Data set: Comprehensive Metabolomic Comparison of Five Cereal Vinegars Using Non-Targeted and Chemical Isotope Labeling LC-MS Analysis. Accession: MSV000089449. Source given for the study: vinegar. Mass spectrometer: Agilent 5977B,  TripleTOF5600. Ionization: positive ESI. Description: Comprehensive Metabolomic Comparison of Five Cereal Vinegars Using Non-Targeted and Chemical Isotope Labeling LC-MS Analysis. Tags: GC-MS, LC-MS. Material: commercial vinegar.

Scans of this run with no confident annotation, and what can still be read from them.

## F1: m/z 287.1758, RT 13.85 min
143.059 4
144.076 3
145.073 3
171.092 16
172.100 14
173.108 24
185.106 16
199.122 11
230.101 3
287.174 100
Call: Not annotated.

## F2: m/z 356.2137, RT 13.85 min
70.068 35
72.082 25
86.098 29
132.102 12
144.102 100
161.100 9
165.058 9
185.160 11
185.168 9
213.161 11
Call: By mass alone: 72.082 C4H10N+.

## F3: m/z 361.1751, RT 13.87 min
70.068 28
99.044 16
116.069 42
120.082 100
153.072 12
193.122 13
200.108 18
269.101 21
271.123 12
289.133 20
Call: C19H25N2O5+; most likely C19H24N2O5 as [M+H]+. No structure assigned. This scan alone may not settle the call. (p = 0.88).
Peak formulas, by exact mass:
289.133: C19H17N2O+
271.123: C19H15N2+
200.108: C13H14NO+
193.122: C12H17O2+
120.082: C8H10N+
99.044: C5H7O2+

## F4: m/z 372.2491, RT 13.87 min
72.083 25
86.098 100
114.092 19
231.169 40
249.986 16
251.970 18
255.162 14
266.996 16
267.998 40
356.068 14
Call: C18H34N3O5+; most likely C18H33N3O5 as [M+H]+. No structure assigned. Much of the strong signal is not assigned to this ion.

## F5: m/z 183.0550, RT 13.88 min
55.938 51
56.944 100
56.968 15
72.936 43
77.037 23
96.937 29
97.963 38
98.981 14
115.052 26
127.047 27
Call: The ion is C11H7N2O+. Possibly formed in the source. Much of the strong signal is not assigned to this ion.

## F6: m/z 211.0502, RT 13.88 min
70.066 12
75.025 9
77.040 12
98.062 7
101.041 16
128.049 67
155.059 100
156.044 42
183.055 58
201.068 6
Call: The ion is C12H7N2O2+. Another ion of the same compound would help confirm this. (p = 0.98).
Peak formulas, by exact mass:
183.055: C11H7N2O+
156.044: C10H6NO+
128.049: C9H6N+

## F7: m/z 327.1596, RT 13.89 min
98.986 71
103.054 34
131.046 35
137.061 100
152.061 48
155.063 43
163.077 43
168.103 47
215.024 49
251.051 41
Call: The ion is C20H23O4+. Much of the strong signal is not assigned to this ion.

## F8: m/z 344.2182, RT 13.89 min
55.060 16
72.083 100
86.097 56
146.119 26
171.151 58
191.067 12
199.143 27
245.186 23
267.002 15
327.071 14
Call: By mass alone: 171.151 C9H19N2O+, 146.119 C7H16NO2+, 86.097 C5H12N+.

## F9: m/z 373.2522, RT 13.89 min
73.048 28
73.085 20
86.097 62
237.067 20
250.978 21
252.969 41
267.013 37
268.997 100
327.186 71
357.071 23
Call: Ion formula probably C18H34N3O5+. What was isolated is the M+1 isotope of that ion.

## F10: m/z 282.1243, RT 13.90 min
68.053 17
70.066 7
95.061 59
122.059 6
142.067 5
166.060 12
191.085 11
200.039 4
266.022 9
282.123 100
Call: By mass alone: 95.061 C5H7N2+, 70.066 C4H8N+. Formula candidates: C16H16N3O2+ 0.13.

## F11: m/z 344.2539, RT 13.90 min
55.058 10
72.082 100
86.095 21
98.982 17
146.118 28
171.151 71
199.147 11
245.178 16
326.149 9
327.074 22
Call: C17H34N3O4+; most likely C17H33N3O4 as [M+H]+. No structure assigned. (p = 0.79).
Peak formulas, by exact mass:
245.178: C16H23NO+•
171.151: C9H19N2O+
146.118: C7H16NO2+
72.082: C4H10N+
Candidates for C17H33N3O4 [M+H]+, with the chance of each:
CCC(C)C(NC(=O)C(NC(=O)C(N)C(C)C)C(C)C)C(=O)OC (in silico), p=0.05
Val-Ile-Ile, CCC(C)C(NC(=O)C(NC(=O)C(N)C(C)C)C(C)CC)C(=O)O, p=0.04
COC(=O)C(CC(C)C)NC(=O)C(NC(=O)C(N)C(C)C)C(C)C (in silico), p=0.03
CCOC(=O)C(NC(=O)C(NC(=O)C(N)C(C)C)C(C)C)C(C)C (in silico), p=0.03
not listed, p=0.85

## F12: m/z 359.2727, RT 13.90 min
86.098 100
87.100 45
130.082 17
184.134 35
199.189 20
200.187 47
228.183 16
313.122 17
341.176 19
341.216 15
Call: The ion is C18H36N3O4+. What was isolated is the M+1 isotope of that ion.

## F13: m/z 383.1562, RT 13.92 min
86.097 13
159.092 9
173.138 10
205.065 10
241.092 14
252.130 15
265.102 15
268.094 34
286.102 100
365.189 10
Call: By mass alone: 159.092 C10H11N2+, 86.097 C5H12N+. Formula candidates: C16H23N4O7+ 0.08.

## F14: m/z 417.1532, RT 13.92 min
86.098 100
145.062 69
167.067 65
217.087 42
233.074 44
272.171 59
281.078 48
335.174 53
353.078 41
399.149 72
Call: No confident match or formula.

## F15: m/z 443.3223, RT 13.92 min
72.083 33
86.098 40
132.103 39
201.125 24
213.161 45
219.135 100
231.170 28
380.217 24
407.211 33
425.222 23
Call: Ion formula probably C22H43N4O5+. (p = 0.53).
Peak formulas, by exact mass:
231.170: C11H23N2O3+
219.135: C9H19N2O4+
213.161: C11H21N2O2+
201.125: C9H17N2O3+
132.103: C6H14NO2+
Candidates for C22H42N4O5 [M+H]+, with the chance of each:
CC(C)CC(NC(=O)C(NC(=O)C(CC(C)C)NC(=O)C(N)C(C)C)C(C)C)C(=O)O, p=0.17
CCC(C)C(N)C(=O)NC(C(=O)OC(=O)C(NC(=O)C(N)C(C)CC)C(C)C)C(C)C, p=0.05
not listed, p=0.78

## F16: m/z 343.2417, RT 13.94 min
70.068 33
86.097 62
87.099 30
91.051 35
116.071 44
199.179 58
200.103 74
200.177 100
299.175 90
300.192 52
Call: Ion formula probably C17H32N3O4+. What was isolated is the M+1 isotope of that ion. (p = 0.54)

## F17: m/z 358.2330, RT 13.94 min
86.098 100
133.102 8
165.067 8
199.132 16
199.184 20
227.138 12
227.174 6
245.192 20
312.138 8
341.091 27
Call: Ion formula probably C17H32N3O5+. (p = 0.54).
Peak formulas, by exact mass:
227.138: C11H19N2O3+
165.067: C8H9N2O2+
133.102: C10H13+
86.098: C5H12N+

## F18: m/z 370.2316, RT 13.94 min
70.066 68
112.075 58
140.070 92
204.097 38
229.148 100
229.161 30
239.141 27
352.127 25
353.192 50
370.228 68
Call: By mass alone: 70.066 C4H8N+.

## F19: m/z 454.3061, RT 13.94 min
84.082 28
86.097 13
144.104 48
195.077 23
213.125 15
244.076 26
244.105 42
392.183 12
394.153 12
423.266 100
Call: Mass differences fit CH5N to 423.266. By mass alone: 86.097 C5H12N+.

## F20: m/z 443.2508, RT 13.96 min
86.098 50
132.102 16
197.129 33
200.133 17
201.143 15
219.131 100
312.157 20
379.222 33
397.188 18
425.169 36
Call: By mass alone: 86.098 C5H12N+.

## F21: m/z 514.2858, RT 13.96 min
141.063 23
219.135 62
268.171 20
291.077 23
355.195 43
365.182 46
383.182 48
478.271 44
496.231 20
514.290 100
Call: No confident match or formula.

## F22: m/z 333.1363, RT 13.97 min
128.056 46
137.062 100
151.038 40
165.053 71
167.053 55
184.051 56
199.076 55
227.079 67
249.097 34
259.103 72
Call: Unknown.

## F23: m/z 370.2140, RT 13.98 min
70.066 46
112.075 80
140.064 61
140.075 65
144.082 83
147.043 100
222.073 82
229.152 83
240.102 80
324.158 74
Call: By mass alone: 144.082 C10H10N+, 70.066 C4H8N+.

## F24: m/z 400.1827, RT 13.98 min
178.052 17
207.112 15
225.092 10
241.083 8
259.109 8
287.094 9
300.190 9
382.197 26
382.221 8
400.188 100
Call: Not annotated.

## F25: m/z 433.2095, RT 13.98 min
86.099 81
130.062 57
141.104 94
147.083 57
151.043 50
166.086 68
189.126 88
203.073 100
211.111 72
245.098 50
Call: By mass alone: 141.104 C7H13N2O+.

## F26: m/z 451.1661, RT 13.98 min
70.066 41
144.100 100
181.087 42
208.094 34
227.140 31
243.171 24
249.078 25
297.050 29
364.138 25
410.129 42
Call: By mass alone: 70.066 C4H8N+.

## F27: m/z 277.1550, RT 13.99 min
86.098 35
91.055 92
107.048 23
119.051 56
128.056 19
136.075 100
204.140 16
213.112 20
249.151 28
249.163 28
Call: By mass alone: 91.055 C7H7+.

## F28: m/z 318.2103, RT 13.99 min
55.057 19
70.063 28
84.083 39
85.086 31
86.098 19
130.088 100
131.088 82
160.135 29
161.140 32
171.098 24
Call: By mass alone: 161.140 C6H17N4O+, 86.098 C5H12N+.

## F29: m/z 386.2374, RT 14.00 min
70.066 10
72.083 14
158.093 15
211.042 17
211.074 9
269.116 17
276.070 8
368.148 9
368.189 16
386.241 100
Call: By mass alone: 70.066 C4H8N+.

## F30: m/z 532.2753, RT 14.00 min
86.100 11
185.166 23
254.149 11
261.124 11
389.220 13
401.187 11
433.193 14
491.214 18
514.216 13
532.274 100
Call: Ion formula probably C26H38N5O7+. The call may need more than this one scan. (p = 0.58).
Peak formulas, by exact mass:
532.274: precursor
401.187: C25H25N2O3+
389.220: C20H29N4O4+
261.124: C14H17N2O3+
254.149: C12H20N3O3+
185.166: C10H21N2O+

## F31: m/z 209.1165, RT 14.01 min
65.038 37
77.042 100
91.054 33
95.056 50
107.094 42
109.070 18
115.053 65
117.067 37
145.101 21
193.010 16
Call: Ion formula probably C12H17O3+. Much of the strong signal is not assigned to this ion.

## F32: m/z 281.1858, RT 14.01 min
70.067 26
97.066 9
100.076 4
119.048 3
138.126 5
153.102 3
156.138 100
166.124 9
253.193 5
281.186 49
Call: C15H25N2O3+; most likely C15H24N2O3 as [M+H]+. No structure assigned. Class: Carboxylic acids and derivatives. (p = 0.74).
Peak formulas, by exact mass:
281.186: precursor
253.193: C14H25N2O2+
156.138: C9H18NO+
97.066: C6H9O+

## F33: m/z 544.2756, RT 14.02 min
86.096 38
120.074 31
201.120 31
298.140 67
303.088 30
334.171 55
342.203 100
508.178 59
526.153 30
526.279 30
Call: By mass alone: 86.096 C5H12N+.

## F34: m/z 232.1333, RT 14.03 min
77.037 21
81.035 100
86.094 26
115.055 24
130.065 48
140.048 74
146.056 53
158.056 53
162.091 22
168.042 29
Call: By mass alone: 115.055 C9H7+, 81.035 C5H5O+.
